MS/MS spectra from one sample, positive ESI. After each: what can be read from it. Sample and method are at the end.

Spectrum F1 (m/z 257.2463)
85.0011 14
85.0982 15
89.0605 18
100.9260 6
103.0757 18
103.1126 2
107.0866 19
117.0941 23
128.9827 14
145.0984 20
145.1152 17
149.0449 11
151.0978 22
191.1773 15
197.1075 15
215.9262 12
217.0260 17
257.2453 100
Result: Ion formula probably C16H33O2+. A better scan would help confirm this. tR 256 s.

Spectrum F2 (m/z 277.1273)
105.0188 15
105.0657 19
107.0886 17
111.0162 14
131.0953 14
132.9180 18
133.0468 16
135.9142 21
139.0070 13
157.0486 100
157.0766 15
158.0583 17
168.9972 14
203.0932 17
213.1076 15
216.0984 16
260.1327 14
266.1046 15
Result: [M+H]+ of C12H20O7; best candidate, uncertain: Triethyl citrate, CCOC(=O)CC(O)(CC(=O)OCC)C(=O)OCC. Much of the strong signal is not assigned to this ion. tR 238 s.

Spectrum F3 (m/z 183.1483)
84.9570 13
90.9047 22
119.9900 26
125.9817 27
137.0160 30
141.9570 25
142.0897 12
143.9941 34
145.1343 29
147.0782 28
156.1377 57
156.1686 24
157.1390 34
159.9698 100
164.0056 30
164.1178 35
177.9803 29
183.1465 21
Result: Mass differences fit HCN to 156.1377. Composition C10H19N2O+; not identified further. A better scan would help confirm this. Much of the strong signal is not assigned to this ion. tR 245 s.

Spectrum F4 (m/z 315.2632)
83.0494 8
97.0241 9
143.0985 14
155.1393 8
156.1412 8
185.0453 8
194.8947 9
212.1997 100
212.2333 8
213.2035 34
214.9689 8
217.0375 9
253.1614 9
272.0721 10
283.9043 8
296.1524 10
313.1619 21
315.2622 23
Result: Composition C17H35N2O3+; not identified further. A better scan would help confirm this. Confidence 0.97. tR 247 s.
Structure candidates for C17H34N2O3 [M+H]+, most likely first: 2-[3-(decanoylamino)propyl-dimethylazaniumyl]acetate, CCCCCCCCCC(=O)NCCC[N+](C)(C)CC(=O)[O-] (0.47) | other (0.53)

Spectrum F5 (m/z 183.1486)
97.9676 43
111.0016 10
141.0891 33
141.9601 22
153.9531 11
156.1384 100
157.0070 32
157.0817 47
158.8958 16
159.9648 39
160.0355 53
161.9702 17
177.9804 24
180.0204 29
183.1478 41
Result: Mass differences fit HCN to 156.1384. Ion formula probably C10H19N2O+. A better scan would help confirm this. Much of the strong signal is not assigned to this ion. tR 235 s.

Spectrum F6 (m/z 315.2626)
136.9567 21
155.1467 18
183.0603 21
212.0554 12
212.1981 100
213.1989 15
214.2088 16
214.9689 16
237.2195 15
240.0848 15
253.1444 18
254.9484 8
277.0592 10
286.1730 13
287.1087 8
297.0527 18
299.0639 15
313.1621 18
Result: Composition C17H35N2O3+; not identified further. A better scan would help confirm this. Much of the strong signal is not assigned to this ion. tR 249 s.

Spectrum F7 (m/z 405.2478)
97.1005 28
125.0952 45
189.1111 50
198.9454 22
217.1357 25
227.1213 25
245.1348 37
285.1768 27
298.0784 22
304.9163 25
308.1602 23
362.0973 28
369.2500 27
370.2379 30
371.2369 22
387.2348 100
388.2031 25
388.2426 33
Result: Mass differences fit H2O to 387.2348. Ion formula probably C21H35F2O5+. A better scan would help confirm this. tR 256 s.

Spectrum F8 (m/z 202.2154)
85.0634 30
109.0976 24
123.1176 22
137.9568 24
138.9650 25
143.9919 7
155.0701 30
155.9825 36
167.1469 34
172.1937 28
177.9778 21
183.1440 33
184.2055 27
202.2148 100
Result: Mass differences fit H2O to 184.2055. tR 266 s.

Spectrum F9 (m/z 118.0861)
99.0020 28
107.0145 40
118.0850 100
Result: Composition C5H12NO2+; not identified further. A better scan would help confirm this. tR 240 s.

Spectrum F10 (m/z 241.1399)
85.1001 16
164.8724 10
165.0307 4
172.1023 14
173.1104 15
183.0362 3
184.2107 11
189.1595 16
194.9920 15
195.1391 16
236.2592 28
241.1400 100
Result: Ion formula probably C11H22NaO4+. Another ion of the same compound would help confirm this. tR 260 s.

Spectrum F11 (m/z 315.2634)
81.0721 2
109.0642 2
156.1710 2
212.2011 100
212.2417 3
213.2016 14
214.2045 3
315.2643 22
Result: [M+H]+ of C17H34N2O3; best candidate, uncertain: 2-[3-(decanoylamino)propyl-dimethylazaniumyl]acetate, CCCCCCCCCC(=O)NCCC[N+](C)(C)CC(=O)[O-]. Confidence 0.51. tR 246 s.
Structure candidates for C17H34N2O3 [M+H]+, most likely first: 2-[3-(decanoylamino)propyl-dimethylazaniumyl]acetate, CCCCCCCCCC(=O)NCCC[N+](C)(C)CC(=O)[O-] (0.51) | other (0.49)

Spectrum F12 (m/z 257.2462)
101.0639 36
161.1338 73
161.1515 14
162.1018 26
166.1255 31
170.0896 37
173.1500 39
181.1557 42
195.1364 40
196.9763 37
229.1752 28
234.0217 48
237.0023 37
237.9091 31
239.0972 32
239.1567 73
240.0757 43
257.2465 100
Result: Ion formula probably C16H33O2+. A better scan would help confirm this. Much of the strong signal is not assigned to this ion. tR 276 s.

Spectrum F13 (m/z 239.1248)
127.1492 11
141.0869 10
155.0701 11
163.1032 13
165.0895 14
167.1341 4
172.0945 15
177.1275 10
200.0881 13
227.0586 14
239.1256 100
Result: Composition C11H20NaO4+; not identified further. Another ion of the same compound would help confirm this. tR 266 s.

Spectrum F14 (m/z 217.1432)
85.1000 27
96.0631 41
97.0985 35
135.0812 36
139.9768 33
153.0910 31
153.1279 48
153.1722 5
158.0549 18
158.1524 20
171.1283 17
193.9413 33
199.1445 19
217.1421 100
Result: Mass differences fit CH2O2 + H2O to 153.1279, C5H8O4 to 85.1000. Composition C11H21O4+; not identified further. A better scan would help confirm this. tR 269 s.

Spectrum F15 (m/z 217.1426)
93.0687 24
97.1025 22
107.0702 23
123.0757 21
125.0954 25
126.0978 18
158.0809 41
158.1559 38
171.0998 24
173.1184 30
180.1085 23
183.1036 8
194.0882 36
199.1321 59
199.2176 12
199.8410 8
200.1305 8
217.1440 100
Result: Mass differences fit H2O to 199.1321, C2H6O to 171.0998. Composition C11H21O4+; not identified further. A better scan would help confirm this. tR 267 s.

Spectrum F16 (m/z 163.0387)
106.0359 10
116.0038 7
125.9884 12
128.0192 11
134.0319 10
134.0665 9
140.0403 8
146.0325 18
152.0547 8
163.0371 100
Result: Ion formula probably C9H7O3+. A better scan would help confirm this. tR 273 s.

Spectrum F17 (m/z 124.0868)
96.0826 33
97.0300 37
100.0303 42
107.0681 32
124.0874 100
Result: Ion formula probably C6H10N3+. Much of the strong signal is not assigned to this ion. tR 258 s.

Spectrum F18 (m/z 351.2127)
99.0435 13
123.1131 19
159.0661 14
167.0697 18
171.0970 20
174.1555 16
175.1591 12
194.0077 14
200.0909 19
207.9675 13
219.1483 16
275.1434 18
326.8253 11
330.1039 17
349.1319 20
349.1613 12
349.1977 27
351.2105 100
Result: Ion formula probably C18H32NaO5+. Another ion of the same compound would help confirm this. tR 238 s.

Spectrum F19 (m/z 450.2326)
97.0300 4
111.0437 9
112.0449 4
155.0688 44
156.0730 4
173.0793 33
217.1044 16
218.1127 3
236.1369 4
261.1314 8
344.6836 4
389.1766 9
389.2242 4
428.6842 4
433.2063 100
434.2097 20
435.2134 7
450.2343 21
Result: Mass differences fit NH3 to 433.2063. [M+NH4]+ of C20H32O10, probably 1,4,7,14,17,20-hexaoxacyclohexacosane-8,13,21,26-tetrone, O=C1CCCCC(=O)OCCOCCOC(=O)CCCCC(=O)OCCOCCO1. Likely class: Carboxylic acids and derivatives. Confidence 0.71. tR 253 s.
Structure candidates for C20H32O10 [M+NH4]+, most likely first: 1,4,7,14,17,20-hexaoxacyclohexacosane-8,13,21,26-tetrone, O=C1CCCCC(=O)OCCOCCOC(=O)CCCCC(=O)OCCOCCO1 (0.71) | other (0.29)

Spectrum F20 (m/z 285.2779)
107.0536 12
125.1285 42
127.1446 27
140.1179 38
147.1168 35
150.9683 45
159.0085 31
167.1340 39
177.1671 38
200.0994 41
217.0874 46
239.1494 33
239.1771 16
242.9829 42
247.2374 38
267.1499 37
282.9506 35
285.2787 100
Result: Ion formula probably C18H37O2+. A better scan would help confirm this. Much of the strong signal is not assigned to this ion. tR 269 s.

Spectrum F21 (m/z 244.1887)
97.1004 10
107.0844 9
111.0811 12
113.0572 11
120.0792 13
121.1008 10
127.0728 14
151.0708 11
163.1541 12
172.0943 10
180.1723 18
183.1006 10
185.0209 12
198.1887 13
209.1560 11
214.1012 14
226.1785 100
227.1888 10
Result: Mass differences fit H2O to 226.1785, CH2O2 + H2O to 180.1723. Composition C13H26NO3+; not identified further. A better scan would help confirm this. Confidence 0.94. tR 249 s.

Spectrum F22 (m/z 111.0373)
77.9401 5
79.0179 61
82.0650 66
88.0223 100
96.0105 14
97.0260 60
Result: No annotation. tR 259 s.

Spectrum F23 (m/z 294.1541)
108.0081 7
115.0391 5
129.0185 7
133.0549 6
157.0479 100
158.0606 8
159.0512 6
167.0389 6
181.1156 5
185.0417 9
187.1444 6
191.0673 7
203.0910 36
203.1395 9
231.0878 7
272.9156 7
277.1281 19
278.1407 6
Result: Mass differences fit NH3 to 277.1281, C3H9NO2 to 203.0910. [M+NH4]+ of C12H20O7; a weak lead is Triethyl citrate, CCOC(=O)CC(O)(CC(=O)OCC)C(=O)OCC or something close to it. Confidence 0.61. tR 236 s.
Structure candidates for C12H20O7 [M+NH4]+, most likely first: Triethyl citrate, CCOC(=O)CC(O)(CC(=O)OCC)C(=O)OCC (0.43) | CCOC(=O)C1OC(C)(OCC)OC1C(=O)OCC (0.12) | CCOC(=O)C(O)C1CCC(C(O)C(=O)OCC)O1 (0.08) | triethyl 1-hydroxypropane-1,2,3-tricarboxylate, CCOC(=O)CC(C(=O)OCC)C(O)C(=O)OCC (0.07) | diethyl 3-hydroxy-3-(2-methoxyacetyl)pentanedioate, CCOC(=O)CC(O)(CC(=O)OCC)C(=O)COC (0.05) | other (0.25)

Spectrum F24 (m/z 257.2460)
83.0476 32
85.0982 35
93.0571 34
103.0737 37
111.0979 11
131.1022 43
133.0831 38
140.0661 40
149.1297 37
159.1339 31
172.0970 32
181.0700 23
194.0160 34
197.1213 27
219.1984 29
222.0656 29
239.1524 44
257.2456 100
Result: Ion formula probably C16H33O2+. A better scan would help confirm this. Much of the strong signal is not assigned to this ion. tR 238 s.

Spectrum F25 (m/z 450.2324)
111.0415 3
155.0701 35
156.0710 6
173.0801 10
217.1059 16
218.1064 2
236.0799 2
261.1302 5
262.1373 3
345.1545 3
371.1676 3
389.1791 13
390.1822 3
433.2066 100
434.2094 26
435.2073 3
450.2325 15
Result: Mass differences fit NH3 to 433.2066. [M+NH4]+ of C20H32O10, probably 1,4,7,14,17,20-hexaoxacyclohexacosane-8,13,21,26-tetrone, O=C1CCCCC(=O)OCCOCCOC(=O)CCCCC(=O)OCCOCCO1. Confidence 0.71. tR 252 s.
Structure candidates for C20H32O10 [M+NH4]+, most likely first: 1,4,7,14,17,20-hexaoxacyclohexacosane-8,13,21,26-tetrone, O=C1CCCCC(=O)OCCOCCOC(=O)CCCCC(=O)OCCOCCO1 (0.71) | other (0.29)

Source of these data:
Organism or sample type: Homo sapiens
Mass spectrometer: maXis
This injection: treatment: personal products before study; method: C18 positive ESI, maXis Q-TOF; material: skin swab, Face; time: week 0; clinical group: healthy
Project: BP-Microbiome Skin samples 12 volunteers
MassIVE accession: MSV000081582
